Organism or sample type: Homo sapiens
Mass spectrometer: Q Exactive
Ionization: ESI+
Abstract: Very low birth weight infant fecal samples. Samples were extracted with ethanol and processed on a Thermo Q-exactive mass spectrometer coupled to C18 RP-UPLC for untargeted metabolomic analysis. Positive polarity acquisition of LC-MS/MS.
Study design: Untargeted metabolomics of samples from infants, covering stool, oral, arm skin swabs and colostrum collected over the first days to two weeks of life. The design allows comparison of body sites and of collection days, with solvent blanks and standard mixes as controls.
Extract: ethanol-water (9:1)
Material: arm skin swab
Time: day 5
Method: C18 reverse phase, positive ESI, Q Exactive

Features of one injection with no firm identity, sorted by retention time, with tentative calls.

spec = Spectrum(title="S1", pepmass=696.4379, precursorCharge="1+", rtS=133, peak_list=[(73.0650, 23), (87.0442, 159, "C4H7O2+"), (89.0598, 999, "C4H9O2+"), (90.0631, 32), (117.0909, 20), (131.0703, 44, "C6H11O3+"), (133.0859, 535, "C6H13O3+"), (134.0893, 30), (175.0965, 27), (177.1122, 130, "C8H17O4+"), (447.3473, 26)])
-> [M+NH4]+ of C30H62O16, probably HO-PEG15-OH, OCCOCCOCCOCCOCCOCCOCCOCCOCCOCCOCCOCCOCCOCCOCCO. Class: Organooxygen compounds. Confidence 0.89.
Ranked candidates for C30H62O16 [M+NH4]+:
  0.89 HO-PEG15-OH, OCCOCCOCCOCCOCCOCCOCCOCCOCCOCCOCCOCCOCCOCCOCCO
  0.11 other

spec = Spectrum(title="S2", pepmass=430.2439, precursorCharge="1+", rtS=133, peak_list=[(81.0700, 93, "C6H9+"), (84.0809, 68, "C5H10N+ tetrahydropyridinium (piperidine type)"), (95.0855, 23), (99.0441, 65, "C5H7O2+"), (102.0914, 72, "C5H12NO+"), (115.0390, 117, "C5H7O3+"), (123.1168, 273, "C9H15+"), (124.1201, 24), (159.0653, 250, "C7H11O4+"), (176.0917, 45, "C7H14NO4+"), (216.1232, 999, "C10H18NO4+"), (217.1266, 108), (242.1387, 40, "C12H20NO4+"), (430.2436, 230, "C21H36NO8+ (precursor)")])
-> [M+H]+ of C21H35NO8, probably COC(=O)CCC(=O)OCCN1C(C)(C)CC(OC(=O)CCC(=O)OC)CC1(C)C. Class: Carboxylic acids and derivatives. Confidence 0.78.
Ranked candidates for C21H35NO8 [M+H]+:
  0.78 COC(=O)CCC(=O)OCCN1C(C)(C)CC(OC(=O)CCC(=O)OC)CC1(C)C
  0.22 other

spec = Spectrum(title="S3", pepmass=701.3912, precursorCharge="1+", rtS=134, peak_list=[(85.0285, 33, "C4H5O2+"), (97.0282, 23), (109.0286, 24), (133.1015, 20), (137.0596, 251, "C8H9O2+"), (145.0859, 220, "C7H13O3+"), (151.0391, 25), (151.0752, 22), (161.0598, 37, "C10H9O2+"), (163.0757, 70, "C10H11O2+"), (167.0707, 155, "C9H11O3+"), (175.0750, 63, "C11H11O2+"), (179.0702, 20), (181.0495, 813, "C9H9O4+"), (182.0528, 78), (193.0851, 34, "C11H13O3+"), (199.0593, 31), (205.0474, 66), (219.1019, 28), (249.1131, 36, "C14H17O4+"), (265.0822, 23), (279.1019, 29), (285.1322, 20), (299.1268, 37), (311.1280, 31), (325.0893, 27), (439.2393, 20), (701.3929, 999, "C30H62NaO16+ (precursor)")])
-> [M+Na]+ of C30H62O16, probably HO-PEG15-OH, OCCOCCOCCOCCOCCOCCOCCOCCOCCOCCOCCOCCOCCOCCOCCO. Class: Organooxygen compounds. This ion alone may not settle the call. Confidence 0.83.

spec = Spectrum(title="S4", pepmass=383.2033, precursorCharge="1+", rtS=134, peak_list=[(71.0495, 36, "C4H7O+"), (83.0493, 41, "C5H7O+"), (85.0650, 37, "C5H9O+"), (87.0441, 38, "C4H7O2+"), (89.0598, 281, "C4H9O2+"), (93.0699, 48, "C7H9+"), (95.0492, 70, "C6H7O+"), (95.0855, 36, "C7H11+"), (99.0441, 120, "C5H7O2+"), (105.0700, 71, "C8H9+"), (107.0856, 52, "C8H11+"), (109.0648, 69, "C7H9O+"), (111.0803, 37, "C7H11O+"), (123.0417, 49, "C5H8NaO2+"), (123.0805, 52), (125.0959, 56), (133.0859, 130, "C6H13O3+"), (135.0803, 44, "C9H11O+"), (139.0753, 35, "C8H11O2+"), (149.0961, 50, "C10H13O+"), (153.0909, 41, "C9H13O2+"), (165.0908, 55, "C10H13O2+"), (267.1200, 126, "C12H20NaO5+"), (281.1353, 49, "C13H22NaO5+"), (325.1627, 51), (347.1838, 35), (365.1943, 125, "C18H30NaO6+ (loss of H2O)"), (383.2033, 999, "C18H32NaO7+ (precursor)")])
-> Best ion formula, uncertain: C18H32NaO7+. This scan alone may not settle the call. Confidence 0.71.

spec = Spectrum(title="S5", pepmass=419.1698, precursorCharge="1+", rtS=135, peak_list=[(95.0491, 63, "C6H7O+"), (99.0440, 91, "C5H7O2+"), (107.0491, 125, "C7H7O+"), (109.0648, 58, "C7H9O+"), (131.0854, 58, "C10H11+"), (145.0647, 106, "C10H9O+"), (159.0805, 99, "C11H11O+"), (167.0703, 717, "C9H11O3+"), (168.0737, 83), (173.0598, 311, "C11H9O2+"), (187.0753, 104, "C12H11O2+"), (190.0624, 67), (205.0860, 415, "C12H13O3+"), (206.0896, 57), (217.0860, 353, "C13H13O3+"), (218.0901, 71), (219.1013, 84, "C13H15O3+"), (247.0964, 151, "C14H15O4+"), (291.1010, 66, "C19H15O3+"), (315.0856, 489, "C17H15O6+"), (316.0894, 92), (323.1272, 59, "C20H19O4+ (loss of C2H8O4)"), (330.1094, 999, "C18H18O6+•"), (331.1135, 230), (343.1176, 80, "C19H19O6+ (loss of C3H8O2)"), (351.1227, 104, "C21H19O5+ (loss of CH8O3)"), (383.1489, 158, "C22H23O6+ (loss of 2 H2O)"), (401.1588, 90, "C22H25O7+ (loss of H2O)")])
-> [M+H]+ of C22H26O8; best candidate, uncertain: syringaresinol, COc1cc(C2OCC3C(c4cc(OC)c(O)c(OC)c4)OCC23)cc(OC)c1O. Confidence 0.65.
Ranked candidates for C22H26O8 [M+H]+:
  0.65 syringaresinol, COc1cc(C2OCC3C(c4cc(OC)c(O)c(OC)c4)OCC23)cc(OC)c1O
  0.35 other

spec = Spectrum(title="S6", pepmass=351.1782, precursorCharge="1+", rtS=135, peak_list=[(59.0496, 21, "C3H7O+"), (81.0701, 18, "C6H9+"), (85.0649, 19, "C5H9O+"), (93.0699, 20, "C7H9+"), (95.0491, 20, "C6H7O+"), (95.0856, 23, "C7H11+"), (97.0648, 16, "C6H9O+"), (99.0441, 58, "C5H7O2+"), (101.0597, 19, "C5H9O2+"), (107.0855, 27, "C8H11+"), (109.0649, 28, "C7H9O+"), (121.0649, 17, "C8H9O+"), (123.0804, 28), (125.0597, 16, "C7H9O2+"), (125.0961, 30), (127.0755, 17, "C7H11O2+"), (135.0805, 21, "C9H11O+"), (145.1012, 17, "C11H13+"), (149.0961, 25, "C10H13O+"), (153.0912, 19, "C9H13O2+"), (165.0910, 21, "C10H13O2+"), (183.1018, 28, "C10H15O3+"), (293.1355, 17, "C14H22NaO5+ (loss of C3H6O)"), (293.1737, 18), (310.0873, 24), (333.1674, 25, "C17H26NaO5+ (loss of H2O)"), (333.2056, 23), (351.1779, 999, "C17H28NaO6+ (precursor)")])
-> C17H28NaO6+; most likely C17H28O6 as [M+Na]+. No structure assigned. Confidence 0.89.

spec = Spectrum(title="S7", pepmass=301.1621, precursorCharge="1+", rtS=136, peak_list=[(81.0700, 208, "C6H9+"), (93.0699, 401, "C7H9+"), (95.0855, 178, "C7H11+"), (97.0648, 173, "C6H9O+"), (99.0440, 502, "C5H7O2+"), (101.0597, 341, "C5H9O2+"), (107.0855, 237, "C8H11+"), (109.0648, 175, "C7H9O+"), (121.0648, 347, "C8H9O+"), (121.1011, 522), (123.0804, 200), (135.1168, 204, "C10H15+"), (139.0753, 329, "C8H11O2+"), (139.1117, 269, "C9H15O+"), (145.1011, 240, "C11H13+"), (149.0961, 232, "C10H13O+"), (163.1118, 369, "C11H15O+"), (165.0910, 243, "C10H13O2+"), (167.1067, 417, "C10H15O2+"), (183.1016, 696, "C10H15O3+"), (191.1066, 217, "C12H15O2+"), (209.1172, 781, "C12H17O3+ (loss of C3H8O3)"), (227.1277, 169, "C12H19O4+ (loss of C3H6O2)"), (245.1382, 339, "C12H21O5+ (loss of C3H4O)"), (249.1484, 388), (265.1432, 239, "C15H21O4+ (loss of 2 H2O)"), (267.1587, 999), (301.1632, 257, "C15H25O6+ (precursor)")])
-> Composition C15H25O6+; not identified further. Confidence 0.93.

spec = Spectrum(title="S8", pepmass=740.4656, precursorCharge="1+", rtS=136, peak_list=[(73.0651, 26), (87.0442, 189, "C4H7O2+"), (89.0598, 999, "C4H9O2+"), (90.0632, 34), (117.0911, 34), (131.0703, 50, "C6H11O3+"), (133.0859, 582, "C6H13O3+"), (134.0890, 28), (137.0598, 32), (167.0697, 24), (175.0968, 32), (177.1121, 161, "C8H17O4+"), (181.0495, 124, "C9H9O4+"), (182.0530, 32), (367.1709, 31), (367.2119, 45, "C20H31O6+"), (447.3463, 43)])
-> [M+NH4]+ of C32H66O17, probably HO-PEG16-OH, OCCOCCOCCOCCOCCOCCOCCOCCOCCOCCOCCOCCOCCOCCOCCOCCO. Class: Organooxygen compounds. Confidence 0.83.
Ranked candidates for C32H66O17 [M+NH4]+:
  0.83 HO-PEG16-OH, OCCOCCOCCOCCOCCOCCOCCOCCOCCOCCOCCOCCOCCOCCOCCOCCO
  0.17 other

spec = Spectrum(title="S9", pepmass=325.2000, precursorCharge="1+", rtS=138, peak_list=[(71.0494, 121, "C4H7O+"), (81.0700, 121, "C6H9+"), (85.0649, 105, "C5H9O+"), (93.0699, 113, "C7H9+"), (95.0491, 188, "C6H7O+"), (95.0855, 129, "C7H11+"), (97.0648, 129, "C6H9O+"), (99.0441, 320, "C5H7O2+"), (107.0855, 138, "C8H11+"), (109.0648, 200, "C7H9O+"), (111.0804, 152, "C7H11O+"), (123.0804, 196), (125.0961, 149), (127.0753, 105, "C7H11O2+"), (135.0804, 118, "C9H11O+"), (137.0959, 131, "C9H13O+"), (139.0753, 126, "C8H11O2+"), (151.0754, 113, "C9H11O2+"), (153.0910, 111, "C9H13O2+"), (155.1065, 116, "C9H15O2+"), (165.0909, 136, "C10H13O2+"), (181.0494, 140, "C9H9O4+"), (183.1017, 107, "C10H15O3+"), (261.0415, 130), (289.1792, 111, "C18H25O3+ (loss of 2 H2O)"), (307.1521, 205), (307.1899, 128, "C18H27O4+ (loss of H2O)"), (325.1989, 999, "C18H29O5+ (precursor)")])
-> Composition C18H29O5+; not identified further. This scan alone may not settle the call. Confidence 0.97.

spec = Spectrum(title="S10", pepmass=373.2222, precursorCharge="1+", rtS=138, peak_list=[(69.0702, 70, "C5H9+"), (81.0701, 67, "C6H9+"), (83.0493, 66, "C5H7O+"), (83.0857, 45, "C6H11+"), (85.0285, 52, "C4H5O2+"), (95.0855, 185, "C7H11+"), (99.0441, 50, "C5H7O2+"), (107.0856, 114, "C8H11+"), (109.0649, 68, "C7H9O+"), (109.1012, 740, "C8H13+"), (110.1046, 57), (119.0855, 378, "C9H11+"), (121.1011, 110), (123.0804, 115), (123.1167, 54, "C9H15+"), (133.1012, 174, "C10H13+"), (135.1168, 999, "C10H15+"), (136.1202, 115), (137.0961, 132, "C9H13O+"), (149.1325, 61, "C11H17+"), (151.1118, 61, "C10H15O+"), (151.1483, 99, "C11H19+"), (175.1481, 553, "C13H19+"), (176.1515, 80), (193.1587, 661, "C13H21O+"), (194.1620, 95), (211.1693, 533, "C13H23O2+"), (212.1726, 85)])
-> C19H33O7+; most likely C19H32O7 as [M+H]+. No structure assigned. Class: Fatty Acyls. Confidence 0.98.
Ranked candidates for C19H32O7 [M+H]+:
  0.12 CC1=CC(=O)CC(C)(C)C1CCC(C)OC1OC(CO)C(O)C(O)C1O
  0.88 other

spec = Spectrum(title="S11", pepmass=496.2540, precursorCharge="1+", rtS=138, peak_list=[(107.0491, 999, "C7H7O+"), (108.0524, 65), (121.0647, 30), (133.0647, 203, "C9H9O+"), (147.0804, 103, "C10H11O+"), (161.0961, 56, "C11H13O+"), (187.1117, 230, "C13H15O+"), (188.1150, 32), (281.1531, 162), (282.1566, 38), (299.1636, 30)])
-> [M+NH4]+ of C25H34O9; a weak lead is OCC1OC(OC(CCc2ccc(O)cc2)CC(O)CCc2ccc(O)cc2)C(O)C(O)C1O or something close to it. Confidence 0.52.
Ranked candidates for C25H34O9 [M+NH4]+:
  0.52 OCC1OC(OC(CCc2ccc(O)cc2)CC(O)CCc2ccc(O)cc2)C(O)C(O)C1O
  0.06 OCC1OC(OC(CCc2ccc(O)cc2)C(O)CCCc2ccc(O)cc2)C(O)C(O)C1O
  0.42 other

spec = Spectrum(title="S12", pepmass=479.2274, precursorCharge="1+", rtS=138, peak_list=[(107.0491, 999, "C7H7O+"), (108.0524, 67), (121.0648, 38), (131.0491, 60, "C9H7O+"), (133.0647, 199, "C9H9O+"), (145.0647, 49, "C10H9O+"), (147.0804, 99, "C10H11O+"), (149.0598, 68, "C9H9O2+"), (157.0649, 49, "C11H9O+"), (161.0961, 53, "C11H13O+"), (171.0804, 26), (173.0596, 59, "C11H9O2+"), (173.0959, 20), (187.1117, 213, "C13H15O+"), (188.1150, 33), (199.0753, 21), (211.1116, 29), (269.1011, 23), (281.1530, 63, "C19H21O2+"), (305.1530, 26)])
-> [M+H]+ of C25H34O9; a weak lead is OCC1OC(OC(CCc2ccc(O)cc2)CC(O)CCc2ccc(O)cc2)C(O)C(O)C1O or something close to it. Confidence 0.52.
Ranked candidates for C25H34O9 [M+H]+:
  0.19 OCC1OC(OC(CCc2ccc(O)cc2)CC(O)CCc2ccc(O)cc2)C(O)C(O)C1O
  0.81 other

spec = Spectrum(title="S13", pepmass=314.1955, precursorCharge="1+", rtS=140, peak_list=[(71.0495, 58, "C4H7O+"), (81.0701, 55, "C6H9+"), (93.0700, 52, "C7H9+"), (95.0492, 57, "C6H7O+"), (95.0856, 108, "C7H11+"), (97.0648, 48, "C6H9O+"), (99.0442, 65, "C5H7O2+"), (105.0336, 72, "C7H5O+"), (107.0492, 999, "C7H7O+"), (107.0856, 59, "C8H11+"), (109.0649, 77, "C7H9O+"), (111.0805, 57, "C7H11O+"), (121.0649, 48, "C8H9O+"), (123.0805, 65), (125.0598, 112, "C7H9O2+"), (125.0962, 55), (127.0754, 47, "C7H11O2+"), (133.0648, 594, "C9H9O+"), (149.0599, 560, "C9H9O2+"), (151.0391, 102, "C8H7O3+"), (151.0754, 51, "C9H11O2+"), (153.0912, 49, "C9H13O2+"), (191.1067, 82), (261.1485, 69, "C16H21O3+ (loss of 2 H2O + NH3)"), (269.1382, 51, "C14H21O5+ (loss of C2H7N)"), (277.1795, 53), (279.1596, 50, "C16H23O4+ (loss of H2O + NH3)"), (314.1961, 98, "C16H28NO5+ (precursor)")])
-> C16H28NO5+; most likely C16H24O5 as [M+NH4]+. No structure assigned. Confidence 0.77.

spec = Spectrum(title="S14", pepmass=339.1790, precursorCharge="1+", rtS=141, peak_list=[(81.0701, 35, "C6H9+"), (93.0700, 40, "C7H9+"), (95.0492, 51, "C6H7O+"), (95.0855, 41, "C7H11+"), (97.0648, 41, "C6H9O+"), (99.0441, 105, "C5H7O2+"), (107.0855, 51, "C8H11+"), (109.0648, 60, "C7H9O+"), (111.0805, 44, "C7H11O+"), (119.0855, 31, "C9H11+"), (121.0649, 33, "C8H9O+"), (123.0804, 62), (125.0598, 35, "C7H9O2+"), (125.0960, 55), (127.0754, 33, "C7H11O2+"), (135.0804, 49, "C9H11O+"), (137.0598, 41, "C8H9O2+"), (137.0963, 32, "C9H13O+"), (149.0964, 42, "C10H13O+"), (151.0754, 42, "C9H11O2+"), (153.0911, 52, "C9H13O2+"), (163.1120, 32, "C11H15O+"), (165.0912, 43, "C10H13O2+"), (249.1467, 34), (285.1499, 34, "C18H21O3+ (loss of 3 H2O)"), (303.1585, 44, "C18H23O4+ (loss of 2 H2O)"), (321.1683, 52, "C18H25O5+ (loss of H2O)"), (339.1781, 999, "C18H27O6+ (precursor)")])
-> Best ion formula, uncertain: C18H27O6+. This scan alone may not settle the call. Confidence 0.83.

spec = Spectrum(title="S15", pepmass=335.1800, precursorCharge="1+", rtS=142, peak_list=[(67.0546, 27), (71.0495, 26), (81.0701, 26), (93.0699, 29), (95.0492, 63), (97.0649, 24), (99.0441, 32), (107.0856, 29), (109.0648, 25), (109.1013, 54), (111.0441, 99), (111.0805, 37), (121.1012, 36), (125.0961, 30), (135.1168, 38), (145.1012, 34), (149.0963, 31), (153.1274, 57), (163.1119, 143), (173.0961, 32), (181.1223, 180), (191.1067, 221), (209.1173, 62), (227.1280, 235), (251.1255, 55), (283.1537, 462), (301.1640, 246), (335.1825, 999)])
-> Small ions: 145.1012 C11H13+, 135.1168 C10H15+, 109.1013 C8H13+, 107.0856 C8H11+, 93.0699 C7H9+, 81.0701 C6H9+, 71.0495 C4H7O+, 67.0546 C5H7+.
